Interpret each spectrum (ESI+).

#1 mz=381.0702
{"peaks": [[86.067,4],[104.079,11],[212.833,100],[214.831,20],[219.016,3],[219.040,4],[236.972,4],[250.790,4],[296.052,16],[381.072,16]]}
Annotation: Reads as inorganic or metal-containing ion. A better scan would help confirm this. tR 16 s.

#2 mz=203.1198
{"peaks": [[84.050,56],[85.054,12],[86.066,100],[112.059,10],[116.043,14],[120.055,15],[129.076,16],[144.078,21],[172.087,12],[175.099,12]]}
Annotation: Unknown. tR 30 s.

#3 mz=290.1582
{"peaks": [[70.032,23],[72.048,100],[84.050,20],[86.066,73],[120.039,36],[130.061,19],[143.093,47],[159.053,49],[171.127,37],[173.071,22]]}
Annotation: No confident match or formula. tR 33 s.

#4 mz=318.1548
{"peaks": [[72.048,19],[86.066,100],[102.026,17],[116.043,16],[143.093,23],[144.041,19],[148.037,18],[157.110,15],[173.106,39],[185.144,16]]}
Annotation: By mass alone: 173.106 C11H13N2+. tR 35 s.

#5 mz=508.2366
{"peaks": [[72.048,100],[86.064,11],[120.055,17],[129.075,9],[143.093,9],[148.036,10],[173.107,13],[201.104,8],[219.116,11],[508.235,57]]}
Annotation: By mass alone: 173.107 C11H13N2+. tR 36 s.

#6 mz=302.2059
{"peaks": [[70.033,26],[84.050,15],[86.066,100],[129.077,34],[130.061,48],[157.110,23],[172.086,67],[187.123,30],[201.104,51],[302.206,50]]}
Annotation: No annotation. tR 38 s.

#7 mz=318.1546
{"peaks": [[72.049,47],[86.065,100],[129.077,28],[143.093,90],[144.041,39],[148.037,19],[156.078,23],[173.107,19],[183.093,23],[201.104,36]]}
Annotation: By mass alone: 173.107 C11H13N2+. tR 40 s.

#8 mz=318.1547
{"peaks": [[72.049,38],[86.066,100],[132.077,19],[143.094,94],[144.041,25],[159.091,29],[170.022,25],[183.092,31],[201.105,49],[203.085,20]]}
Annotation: Not annotated. tR 42 s.

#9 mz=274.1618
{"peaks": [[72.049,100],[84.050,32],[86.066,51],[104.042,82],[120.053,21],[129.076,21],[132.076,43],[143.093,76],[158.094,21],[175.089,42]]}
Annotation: Not annotated. tR 49 s.

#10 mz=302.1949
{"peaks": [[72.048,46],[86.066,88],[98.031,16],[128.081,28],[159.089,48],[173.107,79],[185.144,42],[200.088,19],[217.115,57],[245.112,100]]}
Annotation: By mass alone: 128.081 C5H10N3O+. tR 55 s.

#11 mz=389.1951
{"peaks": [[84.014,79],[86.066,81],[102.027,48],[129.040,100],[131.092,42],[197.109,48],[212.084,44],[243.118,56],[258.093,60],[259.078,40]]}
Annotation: Unknown. tR 62 s.

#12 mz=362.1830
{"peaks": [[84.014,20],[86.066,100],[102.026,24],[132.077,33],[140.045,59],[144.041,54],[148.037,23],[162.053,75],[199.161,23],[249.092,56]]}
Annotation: By mass alone: 140.045 C5H6N3O2+. tR 72 s.

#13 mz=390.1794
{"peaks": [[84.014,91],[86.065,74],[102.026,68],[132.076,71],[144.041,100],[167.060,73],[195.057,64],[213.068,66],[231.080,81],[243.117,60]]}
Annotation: No confident match or formula. tR 77 s.

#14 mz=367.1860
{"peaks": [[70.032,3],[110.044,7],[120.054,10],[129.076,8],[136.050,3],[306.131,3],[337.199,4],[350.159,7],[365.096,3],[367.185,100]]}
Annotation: Precursor loses NH3 to 350.159. tR 77 s.

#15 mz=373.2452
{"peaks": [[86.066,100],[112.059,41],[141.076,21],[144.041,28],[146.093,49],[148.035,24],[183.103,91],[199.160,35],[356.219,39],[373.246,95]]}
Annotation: By mass alone: 141.076 C5H9N4O+. tR 84 s.

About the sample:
Study organism: Several mushrooms species
Mass spectrometer: impact HD
Setting: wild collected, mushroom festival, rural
Extract: methanol
Material: mushroom fruiting body tissue
Data set: Mount Pisgah Mushrooms 2019 Samples
Accession: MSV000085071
